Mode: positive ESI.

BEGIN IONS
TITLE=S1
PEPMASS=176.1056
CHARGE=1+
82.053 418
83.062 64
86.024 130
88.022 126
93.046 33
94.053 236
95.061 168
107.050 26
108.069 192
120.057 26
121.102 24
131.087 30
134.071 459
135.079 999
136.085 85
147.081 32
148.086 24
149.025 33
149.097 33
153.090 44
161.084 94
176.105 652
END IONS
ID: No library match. No formula scored well. Small ions: 134.071 C7H8N3+. Elutes at 3 s.

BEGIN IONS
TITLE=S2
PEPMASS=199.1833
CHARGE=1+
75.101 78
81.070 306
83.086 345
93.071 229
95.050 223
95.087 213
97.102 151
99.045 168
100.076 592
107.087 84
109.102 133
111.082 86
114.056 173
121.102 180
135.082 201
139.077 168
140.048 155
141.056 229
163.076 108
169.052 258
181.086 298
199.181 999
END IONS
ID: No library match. No formula scored well. Elutes at 4 s.

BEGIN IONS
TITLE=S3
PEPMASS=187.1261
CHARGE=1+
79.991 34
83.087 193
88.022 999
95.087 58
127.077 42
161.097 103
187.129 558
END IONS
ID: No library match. Candidate ion formulas, none certain: C9H19N2S+ (score 0.21, explains 42%). Elutes at 9 s.

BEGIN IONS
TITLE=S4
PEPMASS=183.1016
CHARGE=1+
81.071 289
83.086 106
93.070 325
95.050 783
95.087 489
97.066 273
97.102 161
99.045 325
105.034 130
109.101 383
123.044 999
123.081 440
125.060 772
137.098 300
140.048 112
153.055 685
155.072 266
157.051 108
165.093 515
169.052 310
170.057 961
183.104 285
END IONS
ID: Main product ions: 153.055 C8H9O3+, 125.060 C7H9O2+, 123.044 C7H7O2+, 109.101 C8H13+, 99.045 C5H7O2+, 95.050 C6H7O+. Ion C10H15O3+, likely [M+H]+ of C10H14O3; structure open. (p = 0.85). Elutes at 17 s.

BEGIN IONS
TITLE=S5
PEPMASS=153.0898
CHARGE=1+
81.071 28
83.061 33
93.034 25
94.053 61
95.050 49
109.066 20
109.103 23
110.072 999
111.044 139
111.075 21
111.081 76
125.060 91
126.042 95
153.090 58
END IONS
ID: Fragments: 125.060 C7H9O2+, 111.081 C7H11O+, 111.044 C6H7O2+. Ion C9H13O2+, likely [M+H]+ of C9H12O2; structure open. Elutes at 19 s.

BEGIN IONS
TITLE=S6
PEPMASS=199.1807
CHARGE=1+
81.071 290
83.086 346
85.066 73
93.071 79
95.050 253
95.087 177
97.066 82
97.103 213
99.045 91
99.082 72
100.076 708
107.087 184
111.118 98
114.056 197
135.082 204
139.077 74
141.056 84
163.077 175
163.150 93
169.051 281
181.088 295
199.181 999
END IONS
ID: Tentative composition C11H23N2O+. This ion alone may not settle the call. Elutes at 20 s.

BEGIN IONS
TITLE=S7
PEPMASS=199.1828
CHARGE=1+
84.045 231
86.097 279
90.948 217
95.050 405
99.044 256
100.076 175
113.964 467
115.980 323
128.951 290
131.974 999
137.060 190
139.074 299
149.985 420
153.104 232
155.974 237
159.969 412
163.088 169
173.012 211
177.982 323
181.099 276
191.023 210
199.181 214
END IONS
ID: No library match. No formula scored well. Small ions: 100.076 C5H10NO+, 86.097 C5H12N+, 84.045 C4H6NO+. Commonly read as 86.097 (leucine or isoleucine immonium), 84.045 (glutamate or glutamine fragment), though other structures fit. Elutes at 31 s.

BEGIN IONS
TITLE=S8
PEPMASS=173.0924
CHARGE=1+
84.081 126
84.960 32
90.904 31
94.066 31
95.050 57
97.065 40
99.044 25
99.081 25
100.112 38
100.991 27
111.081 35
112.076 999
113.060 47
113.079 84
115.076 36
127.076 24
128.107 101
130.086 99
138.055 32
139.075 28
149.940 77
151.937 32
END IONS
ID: Ion C7H13N2O3+, likely [M+H]+ of C7H12N2O3; structure open. (p = 0.87). Elutes at 31 s.

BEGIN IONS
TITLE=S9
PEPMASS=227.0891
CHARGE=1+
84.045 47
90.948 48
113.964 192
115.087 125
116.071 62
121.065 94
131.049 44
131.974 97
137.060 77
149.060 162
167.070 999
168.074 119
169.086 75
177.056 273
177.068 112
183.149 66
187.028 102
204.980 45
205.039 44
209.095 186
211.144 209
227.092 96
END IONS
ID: Fragments: 167.070 C9H11O3+, 149.060 C9H9O2+, 121.065 C8H9O+. Ion C11H15O5+, likely [M+H]+ of C11H14O5; structure open. Some main peaks are unassigned, so the spectrum may be mixed. Elutes at 32 s.

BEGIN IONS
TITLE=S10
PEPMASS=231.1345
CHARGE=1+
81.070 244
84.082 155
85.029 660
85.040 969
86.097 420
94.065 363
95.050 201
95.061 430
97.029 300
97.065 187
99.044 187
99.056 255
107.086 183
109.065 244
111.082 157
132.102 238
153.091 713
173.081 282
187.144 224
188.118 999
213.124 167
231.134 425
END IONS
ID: Peaks explained: 153.091 C9H13O2+, 85.040 C3H5N2O+. Tentative composition C10H19N2O4+. (p = 0.83). Elutes at 32 s.

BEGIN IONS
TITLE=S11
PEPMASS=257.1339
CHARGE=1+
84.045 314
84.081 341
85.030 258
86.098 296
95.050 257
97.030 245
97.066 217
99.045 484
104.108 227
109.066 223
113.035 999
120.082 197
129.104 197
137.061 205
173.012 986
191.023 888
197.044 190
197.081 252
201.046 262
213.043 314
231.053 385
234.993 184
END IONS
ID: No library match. No formula scored well. Small ions: 113.035 C4H5N2O2+, 84.081 C5H10N+, 84.045 C4H6NO+. Commonly read as 84.081 (lysine or pipecolate immonium), 84.045 (glutamate or glutamine fragment), though other structures fit. Elutes at 33 s.

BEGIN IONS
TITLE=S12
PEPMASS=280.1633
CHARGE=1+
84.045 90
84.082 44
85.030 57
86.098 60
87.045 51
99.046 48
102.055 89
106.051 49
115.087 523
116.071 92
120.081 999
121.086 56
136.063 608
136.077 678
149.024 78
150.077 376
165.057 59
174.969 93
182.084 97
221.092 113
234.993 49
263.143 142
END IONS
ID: Assigned ions: 221.092 C11H13N2O3+, 120.081 C8H10N+, 116.071 C5H10NO2+, 115.087 C5H11N2O+. Ion C14H22N3O3+, likely [M+H]+ of C14H21N3O3; structure open. (p = 0.70). Elutes at 33 s.

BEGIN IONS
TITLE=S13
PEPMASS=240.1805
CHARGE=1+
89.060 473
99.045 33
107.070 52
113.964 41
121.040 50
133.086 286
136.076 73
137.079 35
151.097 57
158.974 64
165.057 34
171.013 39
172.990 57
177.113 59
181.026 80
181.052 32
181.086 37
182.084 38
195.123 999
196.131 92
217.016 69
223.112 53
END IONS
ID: Tentative composition C10H26NO5+. This spectrum alone may not be enough to confirm it. (p = 0.77). Elutes at 33 s.
Structure candidates for C10H22O5 [M+NH4]+, most likely first: 3,6,9,12-Tetraoxatetradecan-1-ol, CCOCCOCCOCCOCCO, p=0.54 | other, p=0.46

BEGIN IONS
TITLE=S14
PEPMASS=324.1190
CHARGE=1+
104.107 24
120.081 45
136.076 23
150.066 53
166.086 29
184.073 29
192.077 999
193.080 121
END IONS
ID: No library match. Candidate ion formulas, none certain: C14H18N3O6+ (score 0.83, explains 85%). The first would be C14H17N3O6 as [M+H]+. Under C14H18N3O6+: main product ions: 192.077 C9H10N3O2+, 150.066 C7H8N3O+, 120.081 C8H10N+. Precursor loses C5H8O4 to 192.077. Elutes at 33 s.

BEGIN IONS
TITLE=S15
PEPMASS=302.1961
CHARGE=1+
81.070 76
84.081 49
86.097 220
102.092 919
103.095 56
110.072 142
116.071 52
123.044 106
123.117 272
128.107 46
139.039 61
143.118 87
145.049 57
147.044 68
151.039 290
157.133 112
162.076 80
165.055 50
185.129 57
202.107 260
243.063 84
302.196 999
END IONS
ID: Peaks explained: 151.039 C8H7O3+, 102.092 C5H12NO+. Tentative composition C15H28NO5+. (p = 0.66). Elutes at 34 s.
Structure candidates for C15H27NO5 [M+H]+, most likely first: CC1(C)CC(O)CC(C)(C)N1CCOC(=O)CCC(=O)O, p=0.41 | CC1(C)CC(OC(=O)CCC(=O)O)CC(C)(C)N1CCO, p=0.08 | other, p=0.51

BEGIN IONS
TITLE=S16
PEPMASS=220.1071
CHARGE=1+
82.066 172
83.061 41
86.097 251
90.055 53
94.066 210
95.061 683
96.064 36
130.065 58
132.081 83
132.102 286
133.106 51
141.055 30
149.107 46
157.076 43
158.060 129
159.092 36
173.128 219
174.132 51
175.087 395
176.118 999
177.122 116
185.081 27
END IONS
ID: Main product ions: 176.118 C10H14N3+, 95.061 C5H7N2+. Ion C11H14N3O2+, likely [M+H]+ of C11H13N3O2; structure open. (p = 0.78). Elutes at 34 s.

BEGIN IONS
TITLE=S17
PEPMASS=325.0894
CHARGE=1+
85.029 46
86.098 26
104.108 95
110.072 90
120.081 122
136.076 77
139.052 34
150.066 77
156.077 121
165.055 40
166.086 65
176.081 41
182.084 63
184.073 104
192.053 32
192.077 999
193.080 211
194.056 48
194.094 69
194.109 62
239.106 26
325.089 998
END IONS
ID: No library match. No formula scored well. Small ions: 156.077 C6H10N3O2+, 120.081 C8H10N+, 104.108 C5H14NO+. Elutes at 34 s.

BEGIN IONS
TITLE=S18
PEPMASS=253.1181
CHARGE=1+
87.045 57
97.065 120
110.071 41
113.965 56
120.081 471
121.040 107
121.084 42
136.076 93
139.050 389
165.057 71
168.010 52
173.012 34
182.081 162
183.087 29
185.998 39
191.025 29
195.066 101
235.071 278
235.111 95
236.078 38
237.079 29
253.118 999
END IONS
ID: Ion C12H17N2O4+, likely [M+H]+ of C12H16N2O4; structure open. A better scan would help confirm this. (p = 0.92). Elutes at 34 s.

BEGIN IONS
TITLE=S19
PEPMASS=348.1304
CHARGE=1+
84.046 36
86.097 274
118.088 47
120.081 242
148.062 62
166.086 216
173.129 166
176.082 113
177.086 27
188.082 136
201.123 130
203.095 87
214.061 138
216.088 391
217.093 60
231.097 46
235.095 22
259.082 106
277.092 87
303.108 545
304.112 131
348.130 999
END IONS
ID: Main product ions: 303.108 C14H15N4O4+, 216.088 C10H10N5O+, 86.097 C5H12N+. Tentatively Kinetin Riboside, OCC1OC(n2cnc3c(NCc4ccco4)ncnc32)C(O)C1O (C15H17N5O5, [M+H]+). (p = 0.53). Elutes at 35 s.
Structure candidates for C15H17N5O5 [M+H]+, most likely first: Kinetin Riboside, OCC1OC(n2cnc3c(NCc4ccco4)ncnc32)C(O)C1O, p=0.53 | other, p=0.47

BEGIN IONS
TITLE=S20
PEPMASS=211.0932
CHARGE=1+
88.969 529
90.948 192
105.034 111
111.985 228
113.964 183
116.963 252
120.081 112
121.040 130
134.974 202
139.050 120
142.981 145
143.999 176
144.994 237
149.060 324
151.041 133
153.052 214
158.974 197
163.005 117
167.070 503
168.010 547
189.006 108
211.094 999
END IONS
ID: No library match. No formula scored well. Small ions: 139.050 C6H7N2O2+. Elutes at 35 s.

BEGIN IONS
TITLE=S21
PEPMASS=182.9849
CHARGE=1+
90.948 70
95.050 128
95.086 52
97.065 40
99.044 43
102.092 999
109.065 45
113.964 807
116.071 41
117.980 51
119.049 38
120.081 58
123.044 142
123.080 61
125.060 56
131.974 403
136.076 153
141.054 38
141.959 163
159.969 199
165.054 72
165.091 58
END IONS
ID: Likely iron adduct ion: FeC5H7N2O2+. (p = 0.70). Elutes at 35 s.

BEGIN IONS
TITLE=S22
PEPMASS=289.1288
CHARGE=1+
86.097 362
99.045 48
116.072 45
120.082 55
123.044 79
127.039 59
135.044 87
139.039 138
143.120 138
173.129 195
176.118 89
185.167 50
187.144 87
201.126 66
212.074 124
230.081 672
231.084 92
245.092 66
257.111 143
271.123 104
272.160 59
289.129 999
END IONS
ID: Tentative composition C14H17N4O3+. A better scan would help confirm this. (p = 0.79). Elutes at 36 s.

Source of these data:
Species: Homo sapiens
Acquired on: Q Exactive
Preparation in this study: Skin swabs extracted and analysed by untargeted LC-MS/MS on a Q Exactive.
Material: skin swab
Project: MS Person Group 2
